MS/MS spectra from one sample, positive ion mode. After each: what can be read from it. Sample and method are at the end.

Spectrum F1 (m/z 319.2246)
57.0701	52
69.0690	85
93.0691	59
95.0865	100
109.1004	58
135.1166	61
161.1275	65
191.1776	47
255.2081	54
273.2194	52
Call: Precursor loses CH2O2 to 273.2194, CH2O2 + H2O to 255.2081. By mass alone: 135.1166 C10H15+, 109.1004 C8H13+, 93.0691 C7H9+, 69.0690 C5H9+, 57.0701 C4H9+.

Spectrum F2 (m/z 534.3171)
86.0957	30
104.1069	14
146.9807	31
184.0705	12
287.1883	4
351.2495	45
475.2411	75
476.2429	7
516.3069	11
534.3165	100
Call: A weak lead: LPC 16:0;O, C24H50NO8P, [M+Na]+.
Fragment ions: 86.0957 C5H12N+; 104.1069 C5H14NO+; 146.9807 C2H5NaO4P+; 351.2495 C19H36NaO4+; 475.2411 C21H41NaO8P+ (C3H9N lost); 516.3069 C24H48NNaO7P+ (H2O lost); 534.3165 precursor

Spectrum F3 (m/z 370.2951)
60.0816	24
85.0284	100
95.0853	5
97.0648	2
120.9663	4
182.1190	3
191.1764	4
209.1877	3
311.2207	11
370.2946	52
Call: Ion formula probably C21H40NO4+. The call may need more than this one scan.
Fragment ions: 60.0816 C3H10N+; 85.0284 C4H5O2+; 95.0853 C7H11+; 311.2207 C18H31O4+ (C3H9N lost); 370.2946 precursor

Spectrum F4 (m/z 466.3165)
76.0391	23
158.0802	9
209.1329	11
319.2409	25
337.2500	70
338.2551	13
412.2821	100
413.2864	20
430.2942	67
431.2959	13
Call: Tentatively glycocholic acid, CC(CCC(=O)NCC(=O)O)C1CCC2C3C(O)CC4CC(O)CCC4(C)C3CC(O)C12C (C26H43NO6, [M+H]+). Likely class: Steroids and steroid derivatives.
Fragment ions: 76.0391 C2H6NO2+; 158.0802 C7H12NO3+; 209.1329 C16H17+; 319.2409 C24H31+; 412.2821 C26H38NO3+ (3 H2O lost); 430.2942 C26H40NO4+ (2 H2O lost)
Structure candidates for C26H43NO6 [M+H]+, most likely first: glycocholic acid, CC(CCC(=O)NCC(=O)O)C1CCC2C3C(O)CC4CC(O)CCC4(C)C3CC(O)C12C (0.70); CC(CCC(=O)NCC(=O)O)C1CCC2C3(O)CCC4CC(O)CCC4(C)C3CC(O)C12C (0.06); not listed (0.24)

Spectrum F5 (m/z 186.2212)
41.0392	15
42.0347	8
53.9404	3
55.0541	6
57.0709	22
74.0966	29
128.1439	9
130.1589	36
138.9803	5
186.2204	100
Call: Ion formula probably C12H28N+. The call may need more than this one scan.
Fragment ions: 41.0392 C3H5+; 55.0541 C4H7+; 74.0966 C4H12N+; 128.1439 C8H18N+ (C4H10 lost); 130.1589 C8H20N+ (C4H8 lost); 186.2204 precursor

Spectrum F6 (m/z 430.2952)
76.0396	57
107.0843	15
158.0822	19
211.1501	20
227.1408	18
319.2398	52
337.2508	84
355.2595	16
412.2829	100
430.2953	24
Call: Tentatively glycocholic acid, CC(CCC(=O)NCC(=O)O)C1CCC2C3C(O)CC4CC(O)CCC4(C)C3CC(O)C12C or a related isomer (C26H43NO6, [M+H-2H2O]+). Likely class: Steroids and steroid derivatives.
Fragment ions: 76.0396 C2H6NO2+; 107.0843 C8H11+; 337.2508 C24H33O+ (C2H7NO3 lost); 412.2829 C26H38NO3+ (H2O lost); 430.2953 precursor
Structure candidates for C26H43NO6 [M+H-2H2O]+, most likely first: glycocholic acid, CC(CCC(=O)NCC(=O)O)C1CCC2C3C(O)CC4CC(O)CCC4(C)C3CC(O)C12C (0.13); CC(CCC(=O)NCC(=O)O)C1CCC2C3(O)CCC4CC(O)CCC4(C)C3CC(O)C12C (0.06); not listed (0.81)

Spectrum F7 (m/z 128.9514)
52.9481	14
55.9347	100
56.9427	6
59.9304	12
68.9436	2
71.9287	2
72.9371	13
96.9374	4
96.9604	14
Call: Likely inorganic or metal-containing ion.

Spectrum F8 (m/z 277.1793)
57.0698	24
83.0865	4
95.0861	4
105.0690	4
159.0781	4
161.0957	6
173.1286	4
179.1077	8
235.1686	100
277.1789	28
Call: C17H25O3+; most likely C17H24O3 as [M+H]+. No structure assigned.
Fragment ions: 57.0698 C4H9+; 95.0861 C7H11+; 161.0957 C11H13O+; 235.1686 C15H23O2+ (C2H2O lost); 277.1789 precursor
Structure candidates for C17H24O3 [M+H]+, most likely first: (2,6-ditert-butyl-4-formylphenyl) acetate, CC(=O)Oc1c(C(C)(C)C)cc(C=O)cc1C(C)(C)C (0.38); (2,4-ditert-butyl-6-formylphenyl) acetate, CC(=O)Oc1c(C=O)cc(C(C)(C)C)cc1C(C)(C)C (0.05); (3,6-ditert-butyl-2-formylphenyl) acetate, CC(=O)Oc1c(C(C)(C)C)ccc(C(C)(C)C)c1C=O (0.03); CC(=O)OC=C1C=C(C(C)(C)C)C(=O)C(C(C)(C)C)=C1 (0.03); not listed (0.51)

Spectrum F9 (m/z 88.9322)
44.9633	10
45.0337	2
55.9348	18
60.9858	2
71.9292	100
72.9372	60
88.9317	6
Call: Likely inorganic or metal-containing ion.

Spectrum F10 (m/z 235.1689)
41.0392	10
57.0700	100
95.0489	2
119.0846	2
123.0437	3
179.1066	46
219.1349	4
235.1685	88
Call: Likely 3,5-Ditert-butyl-4-hydroxybenzaldehyde, CC(C)(C)c1cc(C=O)cc(C(C)(C)C)c1O (C15H22O2, [M+H]+).
Fragment ions: 41.0392 C3H5+; 57.0700 C4H9+; 179.1066 C11H15O2+ (C4H8 lost); 235.1685 precursor
Structure candidates for C15H22O2 [M+H]+, most likely first: 3,5-Ditert-butyl-4-hydroxybenzaldehyde, CC(C)(C)c1cc(C=O)cc(C(C)(C)C)c1O (0.80); 3,5-Di-tert-butylsalicylaldehyde, CC(C)(C)c1cc(C=O)c(O)c(C(C)(C)C)c1 (0.06); not listed (0.14)

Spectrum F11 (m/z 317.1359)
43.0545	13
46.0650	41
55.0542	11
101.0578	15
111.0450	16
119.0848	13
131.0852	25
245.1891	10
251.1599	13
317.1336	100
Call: Ion formula probably C16H22NaO5+.

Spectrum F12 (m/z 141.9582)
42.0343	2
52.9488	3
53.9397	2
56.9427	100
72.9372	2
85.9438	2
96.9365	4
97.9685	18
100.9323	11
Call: Likely inorganic or metal-containing ion.

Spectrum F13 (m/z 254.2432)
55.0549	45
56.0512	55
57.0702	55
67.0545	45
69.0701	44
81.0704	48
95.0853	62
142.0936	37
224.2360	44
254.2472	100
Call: Unassigned.

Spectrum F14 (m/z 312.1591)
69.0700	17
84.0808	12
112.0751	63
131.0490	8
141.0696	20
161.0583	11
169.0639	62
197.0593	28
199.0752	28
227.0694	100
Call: Likely Piperettine, O=C(C=CC=CC=Cc1ccc2c(c1)OCO2)N1CCCCC1 (C19H21NO3, [M+H]+). Likely class: Benzodioxoles.
Fragment ions: 69.0700 C5H9+; 84.0808 C5H10N+ tetrahydropyridinium (piperidine type); 112.0751 C6H10NO+; 131.0490 C9H7O+; 141.0696 C11H9+; 169.0639 C12H9O+; 197.0593 C13H9O2+; 199.0752 C13H11O2+; 227.0694 C14H11O3+ (C5H11N lost)
Structure candidates for C19H21NO3 [M+H]+, most likely first: Piperettine, O=C(C=CC=CC=Cc1ccc2c(c1)OCO2)N1CCCCC1 (0.71); not listed (0.29)

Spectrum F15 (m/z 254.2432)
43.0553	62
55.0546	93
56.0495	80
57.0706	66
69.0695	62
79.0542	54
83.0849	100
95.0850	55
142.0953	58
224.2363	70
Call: Not annotated.

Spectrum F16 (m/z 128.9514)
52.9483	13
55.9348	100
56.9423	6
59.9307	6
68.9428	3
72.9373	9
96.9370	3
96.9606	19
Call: Likely inorganic or metal-containing ion.

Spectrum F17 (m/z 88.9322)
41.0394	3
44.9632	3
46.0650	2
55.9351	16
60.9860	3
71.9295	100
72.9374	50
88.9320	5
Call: Likely inorganic or metal-containing ion.

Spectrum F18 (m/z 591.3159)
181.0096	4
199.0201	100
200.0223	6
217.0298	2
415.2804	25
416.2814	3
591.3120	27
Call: Tentatively chenodeoxycholoyl-24-O-(beta-glucuronate), CC(CCC(=O)OC1OC(C(=O)O)C(O)C(O)C1O)C1CCC2C3C(O)CC4CC(O)CCC4(C)C3CCC12C or a related isomer (C30H48O10, [M+Na]+). Likely class: Steroids and steroid derivatives.
Fragment ions: 181.0096 C6H6NaO5+; 199.0201 C6H8NaO6+; 415.2804 C24H40NaO4+; 591.3120 precursor
Structure candidates for C30H48O10 [M+Na]+, most likely first: chenodeoxycholoyl-24-O-(beta-glucuronate), CC(CCC(=O)OC1OC(C(=O)O)C(O)C(O)C1O)C1CCC2C3C(O)CC4CC(O)CCC4(C)C3CCC12C (0.24); CC(CCC(=O)O)C1CCC2C3C(O)CC4CC(OC5OC(C(=O)O)C(O)C(O)C5O)CCC4(C)C3CCC12C (0.07); hyodeoxycholoyl-24-O-(beta-glucuronate), CC(CCC(=O)OC1OC(C(=O)O)C(O)C(O)C1O)C1CCC2C3CC(O)C4CC(O)CCC4(C)C3CCC12C (0.06); hyodeoxycholate 6-O-(beta-glucuronate), CC(CCC(=O)O)C1CCC2C3CC(OC4OC(C(=O)O)C(O)C(O)C4O)C4CC(O)CCC4(C)C3CCC12C (0.05); not listed (0.58)

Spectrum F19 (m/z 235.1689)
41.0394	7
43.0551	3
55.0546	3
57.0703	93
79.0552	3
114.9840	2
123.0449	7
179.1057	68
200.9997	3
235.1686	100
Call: Ion formula probably C15H23O2+. The call may need more than this one scan.
Fragment ions: 41.0394 C3H5+; 57.0703 C4H9+; 179.1057 C11H15O2+ (C4H8 lost); 235.1686 precursor
Structure candidates for C15H22O2 [M+H]+, most likely first: 3,5-Ditert-butyl-4-hydroxybenzaldehyde, CC(C)(C)c1cc(C=O)cc(C(C)(C)C)c1O (0.48); 3,5-Di-tert-butylsalicylaldehyde, CC(C)(C)c1cc(C=O)c(O)c(C(C)(C)C)c1 (0.03); not listed (0.49)

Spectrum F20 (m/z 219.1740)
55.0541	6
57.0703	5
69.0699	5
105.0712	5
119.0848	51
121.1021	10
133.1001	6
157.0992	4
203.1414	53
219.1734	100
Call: Ion formula probably C15H23O+. The call may need more than this one scan.
Fragment ions: 55.0541 C4H7+; 57.0703 C4H9+; 69.0699 C5H9+; 119.0848 C9H11+; 133.1001 C10H13+ (C5H10O lost); 219.1734 precursor
Structure candidates for C15H24O2 [M+H-H2O]+, most likely first: 3,5-Di-tert-butyl-4-hydroxybenzyl alcohol, CC(C)(C)c1cc(CO)cc(C(C)(C)C)c1O (0.41); not listed (0.59)

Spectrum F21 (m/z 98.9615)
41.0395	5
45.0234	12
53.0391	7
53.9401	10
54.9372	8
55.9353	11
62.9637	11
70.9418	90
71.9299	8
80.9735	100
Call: Likely inorganic or metal-containing ion.

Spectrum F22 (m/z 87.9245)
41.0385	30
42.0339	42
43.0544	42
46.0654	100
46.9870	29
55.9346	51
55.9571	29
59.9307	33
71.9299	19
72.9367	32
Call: Not annotated.

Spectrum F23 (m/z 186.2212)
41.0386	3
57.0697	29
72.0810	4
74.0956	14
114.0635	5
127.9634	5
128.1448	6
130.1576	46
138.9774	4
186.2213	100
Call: Ion formula probably C12H28N+. The call may need more than this one scan.

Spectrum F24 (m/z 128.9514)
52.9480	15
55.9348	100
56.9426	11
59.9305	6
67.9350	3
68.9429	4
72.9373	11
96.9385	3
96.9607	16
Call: Likely inorganic or metal-containing ion.

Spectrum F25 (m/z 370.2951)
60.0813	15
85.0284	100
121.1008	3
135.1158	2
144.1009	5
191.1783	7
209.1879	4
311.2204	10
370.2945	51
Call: C21H40NO4+; most likely C21H40NO4 as [M]+. No structure assigned. Likely class: Fatty Acyls.
Fragment ions: 60.0813 C3H10N+; 85.0284 C4H5O2+; 144.1009 C7H14NO2+; 191.1783 C14H23+; 311.2204 C18H31O4+ (C3H9N lost); 370.2945 precursor

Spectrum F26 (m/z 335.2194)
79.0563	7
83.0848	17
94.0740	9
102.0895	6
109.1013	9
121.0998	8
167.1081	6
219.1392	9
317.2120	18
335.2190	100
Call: By mass alone: 109.1013 C8H13+, 83.0848 C6H11+.

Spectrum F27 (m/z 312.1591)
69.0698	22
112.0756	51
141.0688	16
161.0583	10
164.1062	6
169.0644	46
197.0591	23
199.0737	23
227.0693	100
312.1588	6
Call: Likely Piperettine, O=C(C=CC=CC=Cc1ccc2c(c1)OCO2)N1CCCCC1 (C19H21NO3, [M+H]+). Likely class: Benzodioxoles.
Fragment ions: 69.0698 C5H9+; 112.0756 C6H10NO+; 141.0688 C11H9+; 164.1062 C10H14NO+; 169.0644 C12H9O+; 197.0591 C13H9O2+; 227.0693 C14H11O3+ (C5H11N lost); 312.1588 precursor
Structure candidates for C19H21NO3 [M+H]+, most likely first: Piperettine, O=C(C=CC=CC=Cc1ccc2c(c1)OCO2)N1CCCCC1 (0.71); not listed (0.29)

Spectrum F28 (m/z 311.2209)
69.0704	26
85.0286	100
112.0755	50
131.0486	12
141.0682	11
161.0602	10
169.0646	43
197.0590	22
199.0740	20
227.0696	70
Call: Ion formula probably C18H31O4+. The call may need more than this one scan.

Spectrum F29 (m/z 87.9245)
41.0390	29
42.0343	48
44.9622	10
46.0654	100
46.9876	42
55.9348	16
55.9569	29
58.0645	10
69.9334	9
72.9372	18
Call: No confident match or formula.

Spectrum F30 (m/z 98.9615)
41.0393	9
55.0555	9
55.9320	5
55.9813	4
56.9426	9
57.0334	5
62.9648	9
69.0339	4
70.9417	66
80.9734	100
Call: Likely inorganic or metal-containing ion.

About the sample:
Organism or sample type: Homo sapiens
Instrument: 6545 Q-TOF LC/MS
Study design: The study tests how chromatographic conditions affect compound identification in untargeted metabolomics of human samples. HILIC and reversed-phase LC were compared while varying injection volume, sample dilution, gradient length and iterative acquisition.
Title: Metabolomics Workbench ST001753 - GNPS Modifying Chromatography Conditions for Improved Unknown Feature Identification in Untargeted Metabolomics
Keywords: GNPS
